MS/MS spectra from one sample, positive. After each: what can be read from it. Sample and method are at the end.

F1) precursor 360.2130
strong (>30%): 201.1233 [C9H17N2O3+] 86.0964 [C5H12N+]
medium (5-30%): 229.1181 [C10H17N2O4+] 156.1018 [C8H14NO2+] 141.1020 [C7H13N2O+] 132.1018 [C6H14NO2+] 88.0393 [C3H6NO2+] 70.0651 [C4H8N+] 69.0699 [C5H9+]
weak (<5%): 183.1132 [C9H15N2O2+] 98.0238 72.0807 [C4H10N+]
Annotation: Tentatively Leu-Asp-Ile, CCC(C)C(NC(=O)C(CC(=O)O)NC(=O)C(N)CC(C)C)C(=O)O or a related isomer (C16H29N3O6, [M+H]+). Confidence 0.51. RT 4.0 min.
Candidates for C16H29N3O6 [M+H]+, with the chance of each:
  13% Ile-Asp-Ile, CCC(C)C(N)C(=O)NC(CC(=O)O)C(=O)NC(C(=O)O)C(C)CC
  8% Leu-Asp-Ile, CCC(C)C(NC(=O)C(CC(=O)O)NC(=O)C(N)CC(C)C)C(=O)O
  6% Ile-Asp-Leu, CCC(C)C(N)C(=O)NC(CC(=O)O)C(=O)NC(CC(C)C)C(=O)O
  6% Leu-Asp-Leu, CC(C)CC(N)C(=O)NC(CC(=O)O)C(=O)NC(CC(C)C)C(=O)O
  67% something else

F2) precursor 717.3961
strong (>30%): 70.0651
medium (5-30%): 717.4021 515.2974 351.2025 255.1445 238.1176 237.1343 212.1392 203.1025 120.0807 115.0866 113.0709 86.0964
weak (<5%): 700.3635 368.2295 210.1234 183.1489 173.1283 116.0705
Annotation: Fragments with one fitting formula: 120.0807 C8H10N+, 115.0866 C5H11N2O+, 113.0709 C5H9N2O+, 86.0964 C5H12N+, 70.0651 C4H8N+. RT 4.2 min.

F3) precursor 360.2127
strong (>30%): 229.1181 [C10H17N2O4+] 201.1233 [C9H17N2O3+] 86.0964 [C5H12N+]
medium (5-30%): 183.1130 [C9H15N2O2+] 156.1019 [C8H14NO2+] 141.1022 [C7H13N2O+] 132.1018 [C6H14NO2+] 100.0393 [C4H6NO2+] 88.0392 [C3H6NO2+]
weak (<5%): 184.0969 138.0913 [C8H12NO+] 98.0236 [C4H4NO2+] 73.0283
Annotation: Tentatively Asp-Leu-Ile, CCC(C)C(NC(=O)C(CC(C)C)NC(=O)C(N)CC(=O)O)C(=O)O or a related isomer (C16H29N3O6, [M+H]+). Confidence 0.51. RT 4.2 min.
Candidates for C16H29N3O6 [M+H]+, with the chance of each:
  11% Asp-Ile-Ile, CCC(C)C(NC(=O)C(NC(=O)C(N)CC(=O)O)C(C)CC)C(=O)O
  8% Asp-Leu-Ile, CCC(C)C(NC(=O)C(CC(C)C)NC(=O)C(N)CC(=O)O)C(=O)O
  7% Asp-Leu-Leu, CC(C)CC(NC(=O)C(CC(C)C)NC(=O)C(N)CC(=O)O)C(=O)O
  7% Asp-Ile-Leu, CCC(C)C(NC(=O)C(N)CC(=O)O)C(=O)NC(CC(C)C)C(=O)O
  67% something else

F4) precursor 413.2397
strong (>30%): 72.0808 [C4H10N+]
medium (5-30%): 282.1446 [C13H20N3O4+] 254.1496 [C12H20N3O3+] 231.1701 [C11H23N2O3+] 155.0815 [C7H11N2O2+] 132.1019 [C6H14NO2+] 86.0964 [C5H12N+] 55.0545 [C4H7+]
weak (<5%): 84.0443 [C4H6NO+]
Annotation: Ion C19H33N4O6+, likely [M+H]+ of C19H32N4O6; structure open. Confidence 0.82. RT 4.3 min.

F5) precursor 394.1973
strong (>30%): 235.1075 [C12H15N2O3+] 120.0808 [C8H10N+]
medium (5-30%): 263.1024 [C13H15N2O4+] 190.0861 [C11H12NO2+] 175.0865 [C10H11N2O+] 172.0757 [C11H10NO+] 144.0809 [C10H10N+] 132.1019 [C6H14NO2+] 130.0652 [C9H8N+] 88.0393 [C3H6NO2+] 86.0964 [C5H12N+]
weak (<5%): 217.0969 119.0730 103.0541 98.0234 91.0616
Annotation: Ion C19H28N3O6+, likely [M+H]+ of C19H27N3O6; structure open. Likely class: Polypeptides. Confidence 1.00. RT 4.3 min.
Candidates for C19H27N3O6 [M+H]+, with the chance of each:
  30% Asp-Phe-Leu, CC(C)CC(NC(=O)C(Cc1ccccc1)NC(=O)C(N)CC(=O)O)C(=O)O
  18% Asp-Phe-Ile, CCC(C)C(NC(=O)C(Cc1ccccc1)NC(=O)C(N)CC(=O)O)C(=O)O
  52% something else

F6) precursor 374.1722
strong (>30%): 120.0808 [C8H10N+] 116.0706 [C5H10NO2+] 70.0651 [C4H8N+]
medium (5-30%): 231.1125 [C13H15N2O2+] 197.1283 [C10H17N2O2+] 150.0583 133.0319 104.0528 86.0964 [C5H12N+] 84.0444 [C4H6NO+] 56.0497 [C3H6N+]
weak (<5%): 186.0914 [C12H12NO+]
Annotation: Tentatively O=C1CCC(C(=O)NC(Cc2ccccc2)C(=O)N2CCCC2C(=O)O)N1 or a related isomer (C19H23N3O5, [M+H]+). This scan alone may not settle the call. Confidence 0.51. RT 4.3 min.
Candidates, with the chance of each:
  51% O=C1CCC(C(=O)NC(Cc2ccccc2)C(=O)N2CCCC2C(=O)O)N1 as [M+H]+
  6% Glu-Phe-Pro, NC(CCC(=O)O)C(=O)NC(Cc1ccccc1)C(=O)N1CCCC1C(=O)O as [M+H-H2O]+
  43% something else

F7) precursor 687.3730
strong (>30%): 70.0652 [C4H8N+]
medium (5-30%): 687.3687 [C34H51N6O9+ (precursor)] 588.3027 [C29H42N5O8+ loss of C5H9NO] 522.2931 [C25H40N5O7+] 441.2166 440.2110 345.1397 327.1298 [C13H19N4O6+] 244.0921 [C9H14N3O5+] 229.1544 [C11H21N2O3+] 227.1018 [C10H15N2O4+] 215.1393 [C10H19N2O3+] 199.1068 [C9H15N2O3+] 197.1285 [C10H17N2O2+] 169.1333 [C9H17N2O+] 133.0608 [C4H9N2O3+] 120.0807 [C8H10N+] 98.0601 [C5H8NO+] 88.0391 [C3H6NO2+] 86.0963 [C5H12N+] 84.0444 [C4H6NO+] 72.0808 [C4H10N+]
weak (<5%): 491.2492 [C24H35N4O7+] 328.1344 230.1572 227.0665 126.0550 [C6H8NO2+]
Annotation: Ion C34H51N6O9+, likely [M+H]+ of C34H50N6O9; structure open. Likely class: Polypeptides. Confidence 0.90. RT 4.4 min.
Candidates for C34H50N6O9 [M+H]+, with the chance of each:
  11% CC(C)C(N)C(=O)N1CCCC1C(=O)N1CCCC1C(=O)NC(CCC(=O)O)C(=O)NC(C(=O)NC(Cc1ccccc1)C(=O)O)C(C)C (in silico)
  89% something else

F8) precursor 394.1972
strong (>30%): 201.1232 [C9H17N2O3+] 120.0807 [C8H10N+] 86.0963 [C5H12N+]
medium (5-30%): 229.1181 [C10H17N2O4+] 183.1132 [C9H15N2O2+] 166.0861 [C9H12NO2+] 156.1017 [C8H14NO2+] 141.1022 [C7H13N2O+] 138.0916 [C8H12NO+] 88.0392 [C3H6NO2+]
weak (<5%): 184.0968 [C9H14NO3+] 159.0922 100.0393 [C4H6NO2+] 73.0285
Annotation: Tentatively Asp-Ile-Phe, CCC(C)C(NC(=O)C(N)CC(=O)O)C(=O)NC(Cc1ccccc1)C(=O)O or a related isomer (C19H27N3O6, [M+H]+). Likely class: Polypeptides. Confidence 0.52. RT 4.4 min.
Candidates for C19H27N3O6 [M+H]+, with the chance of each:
  52% Asp-Ile-Phe, CCC(C)C(NC(=O)C(N)CC(=O)O)C(=O)NC(Cc1ccccc1)C(=O)O
  7% Asp-Leu-Phe, CC(C)CC(NC(=O)C(N)CC(=O)O)C(=O)NC(Cc1ccccc1)C(=O)O
  41% something else

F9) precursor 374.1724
strong (>30%): 120.0807 [C8H10N+] 116.0706 [C5H10NO2+] 70.0651 [C4H8N+]
medium (5-30%): 231.1126 [C13H15N2O2+] 167.0815 [C8H11N2O2+] 132.1019 [C6H14NO2+] 86.0963 [C5H12N+] 84.0443 [C4H6NO+] 83.0491 [C5H7O+] 56.0497 [C3H6N+]
weak (<5%): 215.0845 186.0912 158.1176 116.1068 [C6H14NO+] 104.0527 72.0808 [C4H10N+] 61.0107
Annotation: Ion formula probably C19H24N3O5+. This scan alone may not settle the call. Confidence 0.83. RT 4.4 min.
Candidates, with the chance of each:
  43% O=C1CCC(C(=O)NC(Cc2ccccc2)C(=O)N2CCCC2C(=O)O)N1 as [M+H]+
  5% Glu-Phe-Pro, NC(CCC(=O)O)C(=O)NC(Cc1ccccc1)C(=O)N1CCCC1C(=O)O as [M+H-H2O]+
  52% something else

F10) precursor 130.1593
strong (>30%): 130.1591 [C8H20N+ (precursor)] 88.1120 [C5H14N+ loss of C3H6]
medium (5-30%): 84.0808 57.0702 [C4H9+ loss of C4H11N]
weak (<5%): 86.0961 84.0443 74.0963 [C4H12N+ loss of C4H8] 74.0236
Annotation: Ion formula probably C8H20N+. Confidence 0.78. RT 4.6 min.

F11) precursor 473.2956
strong (>30%): 215.1388 [C10H19N2O3+] 70.0651 [C4H8N+]
medium (5-30%): 120.0807 [C8H10N+] 86.0963 [C5H12N+]
weak (<5%): 231.1123 [C13H15N2O2+] 229.1179 [C10H17N2O4+] 201.1232 [C9H17N2O3+] 84.0443 [C4H6NO+]
Annotation: Ion formula probably C22H41N4O7+. This scan alone may not settle the call. Confidence 0.87. RT 4.7 min.

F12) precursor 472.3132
strong (>30%): 215.1388 [C10H19N2O3+] 203.1389 [C9H19N2O3+] 132.1019 [C6H14NO2+] 86.0963 [C5H12N+] 70.0651 [C4H8N+]
medium (5-30%): 427.2541 [C20H35N4O6+ loss of C2H7N] 381.2485 [C19H33N4O4+ loss of C3H9NO2] 296.1602 [C14H22N3O4+] 268.1649 [C13H22N3O3+] 197.1284 [C10H17N2O2+] 157.1333 [C8H17N2O+] 120.0807 [C8H10N+] 84.0443 [C4H6NO+]
weak (<5%): 409.2442 [C20H33N4O5+ loss of C2H9NO] 231.1127 169.1338
Annotation: Ion formula probably C22H42N5O6+. Another ion of the same compound would help confirm this. Confidence 0.86. RT 4.7 min.

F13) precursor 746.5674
strong (>30%): 605.5493 [C39H73O4+] 184.0733 [C5H15NO4P+] 70.0651 [C4H8N+]
medium (5-30%): 308.2932 109.1012 [C8H13+] 95.0855 [C7H11+] 86.0962 [C5H12N+] 84.0806 [C5H10N+] 84.0442 [C4H6NO+] 83.0854 [C6H11+] 81.0699 [C6H9+] 72.0807 [C4H10N+] 71.0854 [C5H11+] 69.0699 [C5H9+] 67.0543 [C5H7+] 57.0701 [C4H9+] 55.0544 [C4H7+]
weak (<5%): 135.1172 131.0811 129.1018 124.9996 [C2H6O4P+] 121.1008 113.0712 112.0870 102.0548 97.1011 [C7H13+] 93.0695 60.0444 [C2H6NO+]
Annotation: Ion formula probably C41H81NO8P+. Likely class: Glycerophospholipids. Confidence 0.89. RT 5.0 min.

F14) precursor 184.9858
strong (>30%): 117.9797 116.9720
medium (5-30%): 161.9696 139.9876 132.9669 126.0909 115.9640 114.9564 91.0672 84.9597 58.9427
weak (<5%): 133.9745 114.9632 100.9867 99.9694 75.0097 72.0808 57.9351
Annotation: Reads as inorganic or metal-containing ion. Confidence 0.80. RT 5.3 min.

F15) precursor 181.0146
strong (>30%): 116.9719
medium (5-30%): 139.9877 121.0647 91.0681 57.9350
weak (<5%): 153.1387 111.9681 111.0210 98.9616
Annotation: Reads as inorganic or metal-containing ion. Confidence 0.80. RT 5.3 min.

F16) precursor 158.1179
strong (>30%): 112.1121 [C7H14N+ loss of CH2O2] 86.0964 [C5H12N+ loss of C3H4O2] 56.0497 [C3H6N+]
medium (5-30%): 158.1175 [C8H16NO2+ (precursor)] 130.1227 [C7H16NO+ loss of CO] 128.9510 102.0912 [C5H12NO+ loss of C3H4O] 102.0551 [C4H8NO2+ loss of C4H8] 70.0651 [C4H8N+ loss of C4H8O2] 69.0698 [C5H9+ loss of C3H7NO2] 55.9346
weak (<5%): 95.0854 [C7H11+ loss of CH5NO2]
Annotation: Ion C8H16NO2+, likely [M+H]+ of C8H15NO2; structure open. Confidence 0.86. RT 5.3 min.
Candidates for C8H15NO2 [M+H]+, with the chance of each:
  13% 2-(ethenylamino)-4-methylpentanoic acid, C=CNC(CC(C)C)C(=O)O
  4% 2-methyl-4-(2-methylpropyl)-1,3-oxazolidin-5-one, CC(C)CC1NC(C)OC1=O
  83% something else

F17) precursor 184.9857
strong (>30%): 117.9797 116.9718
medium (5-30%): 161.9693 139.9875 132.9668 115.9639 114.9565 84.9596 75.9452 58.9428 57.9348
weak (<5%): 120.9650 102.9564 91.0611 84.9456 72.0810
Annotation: Reads as inorganic or metal-containing ion. Confidence 0.80. RT 5.4 min.

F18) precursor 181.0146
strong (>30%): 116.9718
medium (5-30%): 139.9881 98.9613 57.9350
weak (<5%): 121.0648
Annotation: Reads as inorganic or metal-containing ion. Confidence 0.80. RT 5.4 min.

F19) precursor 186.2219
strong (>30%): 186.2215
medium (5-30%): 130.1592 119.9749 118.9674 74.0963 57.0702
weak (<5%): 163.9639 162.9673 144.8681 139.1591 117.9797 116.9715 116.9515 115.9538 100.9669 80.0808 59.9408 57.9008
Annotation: The ion is C12H28N+. RT 5.4 min.

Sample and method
Sample origin: Homo sapiens
Instrument: Q Exactive
This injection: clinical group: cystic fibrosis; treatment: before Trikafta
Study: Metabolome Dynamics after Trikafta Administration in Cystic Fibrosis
Keywords: Cystic fibrosis, TRIKAFTA
MassIVE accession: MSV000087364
